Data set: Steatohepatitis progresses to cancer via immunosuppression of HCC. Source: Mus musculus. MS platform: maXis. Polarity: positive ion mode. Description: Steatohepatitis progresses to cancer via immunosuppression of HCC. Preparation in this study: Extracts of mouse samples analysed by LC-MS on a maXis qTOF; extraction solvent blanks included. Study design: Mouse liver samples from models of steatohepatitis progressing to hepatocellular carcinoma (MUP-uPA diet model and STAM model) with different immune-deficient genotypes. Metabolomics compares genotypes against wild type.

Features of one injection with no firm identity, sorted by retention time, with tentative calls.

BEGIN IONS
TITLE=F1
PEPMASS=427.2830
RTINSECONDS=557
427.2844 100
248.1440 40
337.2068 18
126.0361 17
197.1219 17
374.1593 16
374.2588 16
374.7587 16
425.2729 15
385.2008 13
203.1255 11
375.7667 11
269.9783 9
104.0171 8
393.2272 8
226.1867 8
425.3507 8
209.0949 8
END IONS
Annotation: The ion is C25H40NaO4+. Another ion of the same compound would help confirm this. Some main peaks are unassigned, so the spectrum may be mixed.

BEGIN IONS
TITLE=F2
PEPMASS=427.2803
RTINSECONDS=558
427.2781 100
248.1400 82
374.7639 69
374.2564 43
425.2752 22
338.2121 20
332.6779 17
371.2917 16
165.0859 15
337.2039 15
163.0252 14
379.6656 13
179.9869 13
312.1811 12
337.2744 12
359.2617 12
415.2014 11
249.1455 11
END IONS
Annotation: The ion is C25H40NaO4+. Another ion of the same compound would help confirm this.

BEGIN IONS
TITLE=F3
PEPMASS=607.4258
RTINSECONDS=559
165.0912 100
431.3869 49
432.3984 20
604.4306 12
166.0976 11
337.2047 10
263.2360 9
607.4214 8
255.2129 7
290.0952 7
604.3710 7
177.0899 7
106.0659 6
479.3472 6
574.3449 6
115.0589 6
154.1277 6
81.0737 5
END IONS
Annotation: Ion formula probably C35H59O8+. This scan alone may not settle the call.
Annotated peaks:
- 165.0912: C10H13O2+
- 177.0899: C11H13O2+
- 255.2129: C19H27+
- 263.2360: C18H31O+
- 431.3869: C29H51O2+
- 479.3472: C32H47O3+
- 607.4214: C35H59O8+ precursor

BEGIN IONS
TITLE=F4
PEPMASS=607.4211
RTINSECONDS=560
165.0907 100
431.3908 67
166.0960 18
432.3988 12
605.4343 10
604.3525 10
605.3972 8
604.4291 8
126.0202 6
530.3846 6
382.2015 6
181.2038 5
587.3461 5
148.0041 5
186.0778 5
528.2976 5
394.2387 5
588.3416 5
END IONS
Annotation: Ion formula probably C35H59O8+. Likely class: Prenol lipids.
Annotated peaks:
- 165.0907: C10H13O2+
- 431.3908: C29H51O2+

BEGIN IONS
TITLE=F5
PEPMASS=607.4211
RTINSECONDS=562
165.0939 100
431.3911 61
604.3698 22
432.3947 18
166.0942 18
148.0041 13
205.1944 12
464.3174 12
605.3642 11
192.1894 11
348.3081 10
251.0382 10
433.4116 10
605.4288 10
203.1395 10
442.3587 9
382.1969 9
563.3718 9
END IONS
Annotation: Ion formula probably C35H59O8+. This scan alone may not settle the call. Some main peaks are unassigned, so the spectrum may be mixed.

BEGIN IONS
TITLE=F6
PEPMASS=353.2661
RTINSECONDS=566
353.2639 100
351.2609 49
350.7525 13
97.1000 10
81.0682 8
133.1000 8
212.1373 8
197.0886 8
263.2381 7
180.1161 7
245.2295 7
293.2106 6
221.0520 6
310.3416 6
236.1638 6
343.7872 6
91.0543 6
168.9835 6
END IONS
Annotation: Small ions: 97.1000 C7H13+.

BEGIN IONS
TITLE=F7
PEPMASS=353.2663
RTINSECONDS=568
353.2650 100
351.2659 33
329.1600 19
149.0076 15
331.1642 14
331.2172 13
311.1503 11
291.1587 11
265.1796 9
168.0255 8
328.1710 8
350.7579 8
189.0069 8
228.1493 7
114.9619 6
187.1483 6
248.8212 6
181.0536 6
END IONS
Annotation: Ion formula probably C21H37O4+. This scan alone may not settle the call. Some main peaks are unassigned, so the spectrum may be mixed.

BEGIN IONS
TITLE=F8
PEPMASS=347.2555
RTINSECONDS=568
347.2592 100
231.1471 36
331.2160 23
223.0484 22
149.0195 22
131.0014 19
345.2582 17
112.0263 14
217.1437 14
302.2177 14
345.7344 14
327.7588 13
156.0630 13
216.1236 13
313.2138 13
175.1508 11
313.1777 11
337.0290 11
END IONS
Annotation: Ion formula probably C22H35O3+. This scan alone may not settle the call. Some main peaks are unassigned, so the spectrum may be mixed.

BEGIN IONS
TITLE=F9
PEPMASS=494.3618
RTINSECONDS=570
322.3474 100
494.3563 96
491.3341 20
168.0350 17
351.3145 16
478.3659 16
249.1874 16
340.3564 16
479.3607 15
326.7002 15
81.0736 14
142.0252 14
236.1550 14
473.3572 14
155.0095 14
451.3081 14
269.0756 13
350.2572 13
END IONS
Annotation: The ion is C25H53NO6P+. This scan alone may not settle the call.

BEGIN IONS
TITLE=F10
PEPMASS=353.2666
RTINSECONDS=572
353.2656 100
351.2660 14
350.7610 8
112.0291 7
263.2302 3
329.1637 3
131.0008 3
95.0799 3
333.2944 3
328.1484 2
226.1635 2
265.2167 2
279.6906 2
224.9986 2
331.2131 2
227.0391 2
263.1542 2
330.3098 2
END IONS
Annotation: Ion formula probably C21H37O4+. This scan alone may not settle the call.

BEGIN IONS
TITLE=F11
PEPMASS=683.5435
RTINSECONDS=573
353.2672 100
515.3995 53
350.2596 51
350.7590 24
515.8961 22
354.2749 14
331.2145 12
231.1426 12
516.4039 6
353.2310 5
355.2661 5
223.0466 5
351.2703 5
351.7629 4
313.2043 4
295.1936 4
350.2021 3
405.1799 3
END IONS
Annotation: The ion is C38H76NaO8+.

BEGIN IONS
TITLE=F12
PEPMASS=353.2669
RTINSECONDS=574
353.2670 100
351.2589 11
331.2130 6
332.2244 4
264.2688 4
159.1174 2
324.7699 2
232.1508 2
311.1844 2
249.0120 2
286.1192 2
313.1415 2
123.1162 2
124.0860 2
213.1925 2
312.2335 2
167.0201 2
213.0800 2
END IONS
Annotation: Ion formula probably C21H37O4+. This scan alone may not settle the call.

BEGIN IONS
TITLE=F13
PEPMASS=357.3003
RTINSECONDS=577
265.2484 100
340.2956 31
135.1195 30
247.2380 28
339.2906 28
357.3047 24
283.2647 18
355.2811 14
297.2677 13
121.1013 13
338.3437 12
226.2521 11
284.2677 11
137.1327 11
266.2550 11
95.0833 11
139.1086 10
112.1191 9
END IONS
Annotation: The ion is C21H41O4+. This scan alone may not settle the call. Some main peaks are unassigned, so the spectrum may be mixed.

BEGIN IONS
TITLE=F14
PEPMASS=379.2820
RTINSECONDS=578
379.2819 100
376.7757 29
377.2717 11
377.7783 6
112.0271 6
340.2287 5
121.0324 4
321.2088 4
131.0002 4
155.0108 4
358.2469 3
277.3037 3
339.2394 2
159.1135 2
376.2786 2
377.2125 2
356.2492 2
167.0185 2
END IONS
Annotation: The ion is C21H40NaO4+. Another ion of the same compound would help confirm this.

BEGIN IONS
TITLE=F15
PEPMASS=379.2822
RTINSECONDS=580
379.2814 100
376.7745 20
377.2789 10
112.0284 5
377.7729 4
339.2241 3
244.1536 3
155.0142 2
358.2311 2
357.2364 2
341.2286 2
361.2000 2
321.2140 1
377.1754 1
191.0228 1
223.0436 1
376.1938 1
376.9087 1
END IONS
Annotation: Ion formula probably C21H40NaO4+.

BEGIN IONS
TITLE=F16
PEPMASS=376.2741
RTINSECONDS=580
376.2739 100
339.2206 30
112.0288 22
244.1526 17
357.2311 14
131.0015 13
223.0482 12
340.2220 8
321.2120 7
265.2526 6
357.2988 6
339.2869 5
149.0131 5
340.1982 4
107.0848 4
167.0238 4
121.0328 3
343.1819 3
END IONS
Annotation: No annotation.

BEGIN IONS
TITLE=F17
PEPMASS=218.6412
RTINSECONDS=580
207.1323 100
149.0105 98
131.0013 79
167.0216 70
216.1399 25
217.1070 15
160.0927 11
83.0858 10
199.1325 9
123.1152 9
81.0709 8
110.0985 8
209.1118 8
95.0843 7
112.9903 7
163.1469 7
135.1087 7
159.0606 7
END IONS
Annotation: No annotation.

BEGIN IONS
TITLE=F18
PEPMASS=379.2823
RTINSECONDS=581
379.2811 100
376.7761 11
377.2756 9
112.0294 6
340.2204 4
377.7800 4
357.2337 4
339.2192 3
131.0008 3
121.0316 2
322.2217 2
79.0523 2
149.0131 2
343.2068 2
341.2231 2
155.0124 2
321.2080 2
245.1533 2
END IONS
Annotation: The ion is C21H40NaO4+. Another ion of the same compound would help confirm this.

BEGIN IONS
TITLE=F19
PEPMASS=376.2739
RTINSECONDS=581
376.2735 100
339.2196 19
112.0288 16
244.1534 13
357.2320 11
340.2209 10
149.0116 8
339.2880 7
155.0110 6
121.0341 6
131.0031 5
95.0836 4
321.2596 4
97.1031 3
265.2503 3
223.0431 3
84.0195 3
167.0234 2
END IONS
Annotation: Unassigned.

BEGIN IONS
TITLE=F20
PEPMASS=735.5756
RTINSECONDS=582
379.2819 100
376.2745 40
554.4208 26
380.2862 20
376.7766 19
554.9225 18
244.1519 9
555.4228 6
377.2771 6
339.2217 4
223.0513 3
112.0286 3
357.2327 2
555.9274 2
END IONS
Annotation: Ion formula probably C42H80NaO8+. This scan alone may not settle the call.

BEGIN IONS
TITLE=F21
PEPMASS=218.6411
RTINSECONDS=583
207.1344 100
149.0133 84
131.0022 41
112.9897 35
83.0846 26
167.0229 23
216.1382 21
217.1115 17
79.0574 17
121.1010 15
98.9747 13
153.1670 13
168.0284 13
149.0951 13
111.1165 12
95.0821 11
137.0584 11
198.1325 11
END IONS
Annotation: No annotation.

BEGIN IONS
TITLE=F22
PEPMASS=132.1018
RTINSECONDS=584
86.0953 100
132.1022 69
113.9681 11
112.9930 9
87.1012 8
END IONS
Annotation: Tentatively Leucine, CC(C)CC(N)C(=O)O or a related isomer (C6H13NO2, [M+H]+). Likely class: Carboxylic acids and derivatives.
Annotated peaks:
- 86.0953: C5H12N+
- 132.1022: C6H14NO2+ precursor
Ranked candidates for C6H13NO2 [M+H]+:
- Leucine, CC(C)CC(N)C(=O)O, p=0.61
- Isoleucine, CCC(C)C(N)C(=O)O, p=0.07
- something else, p=0.32

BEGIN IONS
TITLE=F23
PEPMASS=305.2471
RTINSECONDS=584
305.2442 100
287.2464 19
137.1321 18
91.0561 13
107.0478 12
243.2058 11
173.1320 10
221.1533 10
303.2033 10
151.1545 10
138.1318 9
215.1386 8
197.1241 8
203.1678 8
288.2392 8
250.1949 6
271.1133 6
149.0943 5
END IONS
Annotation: The ion is C20H33O2+. This scan alone may not settle the call.

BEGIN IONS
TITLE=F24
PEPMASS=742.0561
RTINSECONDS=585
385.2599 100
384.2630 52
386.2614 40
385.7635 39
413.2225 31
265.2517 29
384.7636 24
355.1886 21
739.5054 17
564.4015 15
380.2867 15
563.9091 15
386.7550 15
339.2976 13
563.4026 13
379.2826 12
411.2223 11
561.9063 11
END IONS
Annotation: Unassigned.

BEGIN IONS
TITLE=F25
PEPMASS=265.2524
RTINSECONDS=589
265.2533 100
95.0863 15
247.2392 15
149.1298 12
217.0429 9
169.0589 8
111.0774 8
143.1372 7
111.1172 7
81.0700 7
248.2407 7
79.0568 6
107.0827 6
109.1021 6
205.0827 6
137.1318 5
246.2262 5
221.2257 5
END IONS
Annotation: The ion is C18H33O+.
